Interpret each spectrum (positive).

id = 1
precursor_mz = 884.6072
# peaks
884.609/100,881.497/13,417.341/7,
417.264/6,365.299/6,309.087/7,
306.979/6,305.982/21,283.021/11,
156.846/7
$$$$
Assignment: Likely the lipid Hex2Cer 34:1;O2 (C46H87NO13, [M+Na]+). This ion alone may not settle the call. It comes off at 10.4 min.

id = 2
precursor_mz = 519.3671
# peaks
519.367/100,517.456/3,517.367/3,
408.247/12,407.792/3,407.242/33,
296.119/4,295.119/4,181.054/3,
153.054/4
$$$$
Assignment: Likely formula C29H52O6 ([M+Na]+, ion C29H52NaO6+). This scan alone may not settle the call. It comes off at 10.4 min.

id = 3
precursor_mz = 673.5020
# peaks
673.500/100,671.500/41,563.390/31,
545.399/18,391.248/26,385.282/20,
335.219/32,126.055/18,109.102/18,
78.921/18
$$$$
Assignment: Ion formula probably C39H70NaO7+. This ion alone may not settle the call. Some main peaks are unassigned, so the spectrum may be mixed. It comes off at 10.5 min.

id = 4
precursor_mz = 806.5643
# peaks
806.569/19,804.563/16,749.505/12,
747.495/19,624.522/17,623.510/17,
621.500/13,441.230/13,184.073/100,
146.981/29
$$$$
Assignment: Ion formula probably C46H81NO8P+. It comes off at 10.6 min.

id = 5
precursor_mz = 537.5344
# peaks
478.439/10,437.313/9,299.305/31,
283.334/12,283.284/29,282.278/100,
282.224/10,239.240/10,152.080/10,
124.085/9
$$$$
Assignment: Ion formula probably C34H69N2O2+. It comes off at 10.8 min.
Ranked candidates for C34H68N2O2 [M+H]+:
N-[2-(hexadecanoylamino)ethyl]hexadecanamide, CCCCCCCCCCCCCCCC(=O)NCCNC(=O)CCCCCCCCCCCCCCC: 0.22
2-hexyl-N-[2-(2-hexyldecanoylamino)ethyl]decanamide, CCCCCCCCC(CCCCCC)C(=O)NCCNC(=O)C(CCCCCC)CCCCCCCC: 0.04
something else: 0.74

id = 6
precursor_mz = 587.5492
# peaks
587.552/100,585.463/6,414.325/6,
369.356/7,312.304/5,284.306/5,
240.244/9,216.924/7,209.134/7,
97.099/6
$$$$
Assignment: Ion formula probably C36H72N2NaO2+. This ion alone may not settle the call. It comes off at 10.8 min.

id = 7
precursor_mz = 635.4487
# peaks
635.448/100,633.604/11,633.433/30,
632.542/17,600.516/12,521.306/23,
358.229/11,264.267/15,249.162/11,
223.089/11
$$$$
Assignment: Ion formula probably C35H64NaO8+. This ion alone may not settle the call. It comes off at 10.9 min.

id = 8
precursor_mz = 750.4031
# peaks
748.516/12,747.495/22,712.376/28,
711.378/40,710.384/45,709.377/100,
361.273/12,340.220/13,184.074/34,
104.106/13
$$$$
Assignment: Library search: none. No confident formula. By mass alone: 104.106 C5H14NO+. It comes off at 11.0 min.

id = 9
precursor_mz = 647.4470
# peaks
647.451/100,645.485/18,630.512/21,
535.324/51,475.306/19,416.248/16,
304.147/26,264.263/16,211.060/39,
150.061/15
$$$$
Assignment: Ion formula probably C36H64NaO8+. This ion alone may not settle the call. It comes off at 11.0 min.

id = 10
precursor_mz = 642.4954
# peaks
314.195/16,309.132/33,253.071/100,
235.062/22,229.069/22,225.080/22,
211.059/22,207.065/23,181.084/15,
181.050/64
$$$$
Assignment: Ion formula probably C36H68NO8+. This scan alone may not settle the call. It comes off at 11.1 min.

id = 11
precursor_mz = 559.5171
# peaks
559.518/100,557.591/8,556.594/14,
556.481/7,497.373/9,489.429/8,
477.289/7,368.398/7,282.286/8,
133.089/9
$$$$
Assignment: Ion formula probably C34H68N2NaO2+. This ion alone may not settle the call. It comes off at 11.1 min.

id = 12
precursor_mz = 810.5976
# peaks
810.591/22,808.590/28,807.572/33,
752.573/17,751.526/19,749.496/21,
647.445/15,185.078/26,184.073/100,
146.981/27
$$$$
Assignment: Likely formula C46H84NO8P ([M+H]+, ion C46H85NO8P+). It comes off at 11.1 min.

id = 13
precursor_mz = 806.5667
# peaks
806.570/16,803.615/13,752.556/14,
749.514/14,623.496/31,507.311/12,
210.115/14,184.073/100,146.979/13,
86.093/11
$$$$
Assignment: Likely the lipid PC 38:6 (C46H80NO8P, [M+H]+). It comes off at 11.1 min.

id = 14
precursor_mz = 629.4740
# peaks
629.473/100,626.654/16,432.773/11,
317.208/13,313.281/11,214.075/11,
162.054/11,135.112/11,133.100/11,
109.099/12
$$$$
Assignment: Ion formula probably C37H66NaO6+. This ion alone may not settle the call. It comes off at 11.2 min.

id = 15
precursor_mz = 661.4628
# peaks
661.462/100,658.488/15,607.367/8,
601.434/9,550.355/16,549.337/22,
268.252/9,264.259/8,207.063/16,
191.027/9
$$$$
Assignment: Ion formula probably C37H66NaO8+. This ion alone may not settle the call. It comes off at 11.3 min.

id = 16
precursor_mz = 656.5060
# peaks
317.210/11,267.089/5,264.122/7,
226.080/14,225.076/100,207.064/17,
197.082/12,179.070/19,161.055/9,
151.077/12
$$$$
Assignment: Likely formula C37H66O8 ([M+NH4]+, ion C37H70NO8+). Likely class: Carboxylic acids and derivatives. It comes off at 11.3 min.

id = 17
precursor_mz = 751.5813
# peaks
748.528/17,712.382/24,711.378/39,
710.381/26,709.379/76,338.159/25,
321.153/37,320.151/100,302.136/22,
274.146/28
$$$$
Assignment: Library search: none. No confident formula. It comes off at 11.5 min.

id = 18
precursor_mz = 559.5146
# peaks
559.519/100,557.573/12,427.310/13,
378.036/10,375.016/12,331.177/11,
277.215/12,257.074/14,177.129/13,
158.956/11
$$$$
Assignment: Ion formula probably C34H68N2NaO2+. This ion alone may not settle the call. It comes off at 11.5 min.

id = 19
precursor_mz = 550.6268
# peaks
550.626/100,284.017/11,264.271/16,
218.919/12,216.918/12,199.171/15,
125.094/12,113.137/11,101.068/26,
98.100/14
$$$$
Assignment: Ion formula probably C38H80N+. Some main peaks are unassigned, so the spectrum may be mixed. It comes off at 11.5 min.

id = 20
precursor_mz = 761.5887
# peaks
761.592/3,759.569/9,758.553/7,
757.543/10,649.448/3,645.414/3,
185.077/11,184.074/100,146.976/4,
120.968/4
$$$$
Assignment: Ion formula probably C42H83NO8P+. The selected precursor is its M+1 isotope peak. It comes off at 11.5 min.

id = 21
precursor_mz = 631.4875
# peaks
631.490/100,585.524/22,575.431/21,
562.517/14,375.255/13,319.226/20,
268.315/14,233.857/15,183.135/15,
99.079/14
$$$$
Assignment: Ion formula probably C39H67O6+. This scan alone may not settle the call. It comes off at 11.7 min.

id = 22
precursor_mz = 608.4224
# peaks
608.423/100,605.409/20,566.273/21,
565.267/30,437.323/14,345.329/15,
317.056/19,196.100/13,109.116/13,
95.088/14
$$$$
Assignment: Ion formula probably C36H60NNaO3P+. This ion alone may not settle the call. It comes off at 11.7 min.

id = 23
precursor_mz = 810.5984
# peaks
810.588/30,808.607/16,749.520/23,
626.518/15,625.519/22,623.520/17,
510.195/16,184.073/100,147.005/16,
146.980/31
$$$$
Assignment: Likely the lipid PC 38:4 (C46H84NO8P, [M+H]+). It comes off at 11.7 min.

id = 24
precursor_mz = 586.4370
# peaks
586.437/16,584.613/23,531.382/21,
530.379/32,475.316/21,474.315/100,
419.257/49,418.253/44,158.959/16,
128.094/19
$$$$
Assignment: Ion formula probably C38H56N3O2+. This scan alone may not settle the call. It comes off at 11.7 min.

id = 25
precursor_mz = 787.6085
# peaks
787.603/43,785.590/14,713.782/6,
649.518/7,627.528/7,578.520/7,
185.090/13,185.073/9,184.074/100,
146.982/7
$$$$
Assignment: Ion formula probably C44H85NO8P+. The selected precursor is its M+1 isotope peak. It comes off at 11.7 min.

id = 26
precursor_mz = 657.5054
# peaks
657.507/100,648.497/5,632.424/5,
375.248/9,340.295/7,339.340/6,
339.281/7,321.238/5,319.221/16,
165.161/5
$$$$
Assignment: Ion formula probably C39H70NaO6+. It comes off at 11.8 min.

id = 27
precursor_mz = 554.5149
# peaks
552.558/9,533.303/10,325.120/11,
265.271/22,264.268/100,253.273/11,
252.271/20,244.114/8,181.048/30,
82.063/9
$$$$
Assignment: Likely the lipid Cer 34:1;O3 (C34H67NO4, [M+H]+). It comes off at 11.9 min.

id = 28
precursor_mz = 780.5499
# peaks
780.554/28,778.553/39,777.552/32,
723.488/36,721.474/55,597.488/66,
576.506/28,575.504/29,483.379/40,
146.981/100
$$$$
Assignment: Likely the lipid PC 34:2 (C42H80NO8P, [M+Na]+). It comes off at 12.0 min.

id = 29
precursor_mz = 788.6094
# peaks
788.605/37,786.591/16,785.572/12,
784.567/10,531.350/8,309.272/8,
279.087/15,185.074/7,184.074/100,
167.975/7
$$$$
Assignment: Ion formula probably C44H87NO8P+. It comes off at 12.2 min.

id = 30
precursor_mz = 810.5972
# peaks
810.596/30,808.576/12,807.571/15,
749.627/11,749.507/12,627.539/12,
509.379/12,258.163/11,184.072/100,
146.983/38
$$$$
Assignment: Likely the lipid PC 38:4 (C46H84NO8P, [M+H]+). It comes off at 12.3 min.

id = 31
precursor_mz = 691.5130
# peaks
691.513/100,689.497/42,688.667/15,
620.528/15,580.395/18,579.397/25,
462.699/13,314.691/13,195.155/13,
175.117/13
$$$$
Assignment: Ion formula probably C39H72NaO8+. This ion alone may not settle the call. It comes off at 12.3 min.

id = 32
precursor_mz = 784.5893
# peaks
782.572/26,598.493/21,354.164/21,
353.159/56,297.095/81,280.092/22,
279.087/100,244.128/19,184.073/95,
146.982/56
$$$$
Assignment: Ion formula probably C44H83NO8P+. This scan alone may not settle the call. It comes off at 12.3 min.

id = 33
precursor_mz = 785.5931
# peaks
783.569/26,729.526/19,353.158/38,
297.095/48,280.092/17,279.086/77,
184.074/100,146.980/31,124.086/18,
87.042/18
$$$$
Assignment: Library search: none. No confident formula. Neutral losses: C4H8 to 729.526. By mass alone: 87.042 C4H7O2+. It comes off at 12.4 min.

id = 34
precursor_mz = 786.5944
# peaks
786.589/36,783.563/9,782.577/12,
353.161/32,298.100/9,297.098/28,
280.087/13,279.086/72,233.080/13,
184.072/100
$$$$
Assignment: Ion formula probably C44H85NO8P+. This scan alone may not settle the call. It comes off at 12.4 min.

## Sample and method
Organism listed for the study: Homo sapiens
Acquired on: maXis
Preparation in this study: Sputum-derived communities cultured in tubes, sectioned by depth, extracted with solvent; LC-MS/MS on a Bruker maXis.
Material: sputum culture section
Treatment: tobramycin
Project: 3D WinCF Tubes
Tags: cystic fibrosis
